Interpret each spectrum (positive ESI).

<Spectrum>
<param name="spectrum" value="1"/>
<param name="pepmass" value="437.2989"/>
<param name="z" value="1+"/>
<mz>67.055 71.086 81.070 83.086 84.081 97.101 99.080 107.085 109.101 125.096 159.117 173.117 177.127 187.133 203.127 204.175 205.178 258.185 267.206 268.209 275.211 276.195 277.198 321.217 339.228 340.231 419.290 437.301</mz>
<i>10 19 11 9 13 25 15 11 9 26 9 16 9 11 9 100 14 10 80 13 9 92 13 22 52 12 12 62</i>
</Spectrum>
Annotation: Tentative composition C24H41N2O5+. It comes off at 256 s.
Peak formulas, by exact mass: 67.055 = C5H7+ | 71.086 = C5H11+ | 81.070 = C6H9+ | 83.086 = C6H11+ | 84.081 = C5H10N+ | 97.101 = C7H13+ | 99.080 = C6H11O+ | 107.085 = C8H11+ | 109.101 = C8H13+ | 125.096 = C8H13O+ | 159.117 = C12H15+ | 173.117 = C9H17O3+ | 177.127 = C12H17O+ | 187.133 = C10H19O3+ | 203.127 = C10H19O4+ | 204.175 = C14H22N+ | 258.185 = C17H24NO+ (loss of C7H17NO4) | 267.206 = C15H27N2O2+ (loss of C9H14O3) | 275.211 = C17H27N2O+ (loss of C7H14O4) | 276.195 = C17H26NO2+ (loss of C7H15NO3) | 321.217 = C18H29N2O3+ (loss of C6H12O2) | 339.228 = C18H31N2O4+ (loss of C6H10O) | 419.290 = C24H39N2O4+ (loss of H2O) | 437.301 = precursor

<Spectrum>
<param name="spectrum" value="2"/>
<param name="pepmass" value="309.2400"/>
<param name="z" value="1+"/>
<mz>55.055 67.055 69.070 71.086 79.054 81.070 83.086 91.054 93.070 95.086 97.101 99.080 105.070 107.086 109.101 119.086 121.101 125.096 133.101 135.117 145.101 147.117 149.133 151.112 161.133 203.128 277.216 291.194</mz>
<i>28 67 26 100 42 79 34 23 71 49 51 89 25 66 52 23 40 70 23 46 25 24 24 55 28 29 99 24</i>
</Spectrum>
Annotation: Tentatively the lipid FA 18:3;O methyl ester (C19H32O3, [M+H]+). It comes off at 255 s.
Peak formulas, by exact mass: 55.055 = C4H7+ | 67.055 = C5H7+ | 69.070 = C5H9+ | 71.086 = C5H11+ | 79.054 = C6H7+ | 81.070 = C6H9+ | 83.086 = C6H11+ | 91.054 = C7H7+ | 93.070 = C7H9+ | 95.086 = C7H11+ | 97.101 = C7H13+ | 99.080 = C6H11O+ | 105.070 = C8H9+ | 107.086 = C8H11+ | 109.101 = C8H13+ | 119.086 = C9H11+ (loss of C10H22O3) | 125.096 = C8H13O+ (loss of C11H20O2) | 135.117 = C10H15+ (loss of C9H18O3) | 145.101 = C11H13+ (loss of C8H20O3) | 147.117 = C11H15+ (loss of C8H18O3) | 149.133 = C11H17+ (loss of C8H16O3) | 151.112 = C10H15O+ (loss of C9H18O2) | 161.133 = C12H17+ (loss of C7H16O3) | 277.216 = C18H29O2+ (loss of CH4O)

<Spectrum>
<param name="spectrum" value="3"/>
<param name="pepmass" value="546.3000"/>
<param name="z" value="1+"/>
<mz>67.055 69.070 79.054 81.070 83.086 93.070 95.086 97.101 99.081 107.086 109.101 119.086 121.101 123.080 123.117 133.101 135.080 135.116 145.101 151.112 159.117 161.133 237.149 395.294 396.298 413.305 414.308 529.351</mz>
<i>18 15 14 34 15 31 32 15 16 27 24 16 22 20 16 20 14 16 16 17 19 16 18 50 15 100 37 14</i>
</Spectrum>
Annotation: Small ions: 161.133 C12H17+, 159.117 C12H15+, 145.101 C11H13+, 135.116 C10H15+, 123.117 C9H15+, 119.086 C9H11+, 109.101 C8H13+, 107.086 C8H11+, 97.101 C7H13+, 95.086 C7H11+, 93.070 C7H9+, 83.086 C6H11+, 81.070 C6H9+, 79.054 C6H7+, 69.070 C5H9+, 67.055 C5H7+. It comes off at 255 s.

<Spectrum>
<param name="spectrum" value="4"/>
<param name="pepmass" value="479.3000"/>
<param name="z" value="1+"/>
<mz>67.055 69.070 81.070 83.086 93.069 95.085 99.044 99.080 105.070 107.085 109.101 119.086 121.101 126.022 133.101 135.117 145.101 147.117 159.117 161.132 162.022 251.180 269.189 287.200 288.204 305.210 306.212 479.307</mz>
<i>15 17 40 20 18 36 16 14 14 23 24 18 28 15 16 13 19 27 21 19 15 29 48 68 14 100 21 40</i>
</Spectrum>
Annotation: C27H43O7+; most likely C27H42O7 as [M+H]+. No structure assigned. It comes off at 255 s.
Peak formulas, by exact mass: 67.055 = C5H7+ | 69.070 = C5H9+ | 81.070 = C6H9+ | 83.086 = C6H11+ | 93.069 = C7H9+ | 95.085 = C7H11+ | 99.044 = C5H7O2+ | 99.080 = C6H11O+ | 105.070 = C8H9+ | 107.085 = C8H11+ | 109.101 = C8H13+ | 119.086 = C9H11+ | 135.117 = C10H15+ | 145.101 = C11H13+ | 147.117 = C11H15+ | 159.117 = C12H15+ | 161.132 = C12H17+ | 251.180 = C19H23+ | 269.189 = C19H25O+ | 287.200 = C19H27O2+ (loss of C8H16O5) | 305.210 = C19H29O3+ (loss of C8H14O4)

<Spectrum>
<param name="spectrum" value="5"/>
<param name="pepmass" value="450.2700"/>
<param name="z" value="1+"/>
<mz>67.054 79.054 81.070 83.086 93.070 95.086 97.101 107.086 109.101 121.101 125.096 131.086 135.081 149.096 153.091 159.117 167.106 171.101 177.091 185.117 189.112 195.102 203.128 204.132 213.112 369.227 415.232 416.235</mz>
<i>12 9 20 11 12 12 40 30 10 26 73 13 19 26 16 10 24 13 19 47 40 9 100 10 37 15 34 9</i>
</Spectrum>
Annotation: Formula candidates: C21H40NO9+, score 0.43. Losses from the precursor: H2O + NH3 to 415.232. Small ions: 159.117 C12H15+, 131.086 C10H11+, 109.101 C8H13+, 107.086 C8H11+, 97.101 C7H13+, 95.086 C7H11+, 93.070 C7H9+, 83.086 C6H11+, 81.070 C6H9+, 79.054 C6H7+, 67.054 C5H7+. It comes off at 254 s.

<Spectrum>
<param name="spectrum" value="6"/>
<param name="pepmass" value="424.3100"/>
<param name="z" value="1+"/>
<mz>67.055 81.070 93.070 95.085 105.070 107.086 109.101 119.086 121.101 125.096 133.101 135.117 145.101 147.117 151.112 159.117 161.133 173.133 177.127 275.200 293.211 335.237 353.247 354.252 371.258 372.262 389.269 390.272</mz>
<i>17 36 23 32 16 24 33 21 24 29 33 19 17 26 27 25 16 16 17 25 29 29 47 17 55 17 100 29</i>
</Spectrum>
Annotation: Small ions: 173.133 C13H17+, 161.133 C12H17+, 159.117 C12H15+, 147.117 C11H15+, 145.101 C11H13+, 135.117 C10H15+, 119.086 C9H11+, 109.101 C8H13+, 107.086 C8H11+, 105.070 C8H9+, 95.085 C7H11+, 93.070 C7H9+, 81.070 C6H9+, 67.055 C5H7+. It comes off at 255 s.

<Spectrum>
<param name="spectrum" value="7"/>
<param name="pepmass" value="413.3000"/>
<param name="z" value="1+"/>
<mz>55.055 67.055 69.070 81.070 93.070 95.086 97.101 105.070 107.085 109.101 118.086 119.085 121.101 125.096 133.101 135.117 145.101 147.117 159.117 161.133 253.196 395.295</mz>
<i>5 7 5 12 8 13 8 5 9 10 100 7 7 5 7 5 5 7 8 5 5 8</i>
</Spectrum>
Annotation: Formula candidates: C22H41N2O5+, score 0.51. Assuming C22H41N2O5+: peaks explained: 253.196 C19H25+, 161.133 C12H17+, 159.117 C12H15+, 147.117 C11H15+, 145.101 C11H13+, 135.117 C10H15+, 125.096 C8H13O+, 119.085 C9H11+, 118.086 C5H12NO2+, 109.101 C8H13+, 107.085 C8H11+, 105.070 C8H9+, 97.101 C7H13+, 95.086 C7H11+, 93.070 C7H9+, 81.070 C6H9+, 69.070 C5H9+, 67.055 C5H7+, 55.055 C4H7+. It comes off at 255 s.

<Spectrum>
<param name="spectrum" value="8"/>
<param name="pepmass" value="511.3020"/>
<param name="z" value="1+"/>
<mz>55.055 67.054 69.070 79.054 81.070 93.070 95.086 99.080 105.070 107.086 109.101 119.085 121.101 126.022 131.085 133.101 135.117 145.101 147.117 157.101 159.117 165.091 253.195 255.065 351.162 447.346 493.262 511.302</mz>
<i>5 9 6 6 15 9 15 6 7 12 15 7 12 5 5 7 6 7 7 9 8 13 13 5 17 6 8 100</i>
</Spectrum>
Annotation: Formula candidates: C24H48O9P+, score 0.37. Small ions: 159.117 C12H15+, 157.101 C12H13+, 147.117 C11H15+, 145.101 C11H13+, 135.117 C10H15+, 131.085 C10H11+, 119.085 C9H11+, 109.101 C8H13+, 107.086 C8H11+, 105.070 C8H9+, 95.086 C7H11+, 93.070 C7H9+, 81.070 C6H9+, 79.054 C6H7+, 69.070 C5H9+, 67.054 C5H7+, 55.055 C4H7+. It comes off at 254 s.

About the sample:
Organism: Mus musculus
Acquired on: Q Exactive
Preparation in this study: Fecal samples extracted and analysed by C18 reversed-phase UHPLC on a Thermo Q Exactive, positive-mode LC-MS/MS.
Treatment: control (no sleep disruption)
Material: feces
Strain: C57BL/6N
Method: C18 RP UHPLC, Q Exactive, positive mode
Time: before sleep disruption
Latitude and longitude as deposited: 42.06 N, 87.67 W
Medium: regular chow diet
Title: ONR MouseStudy
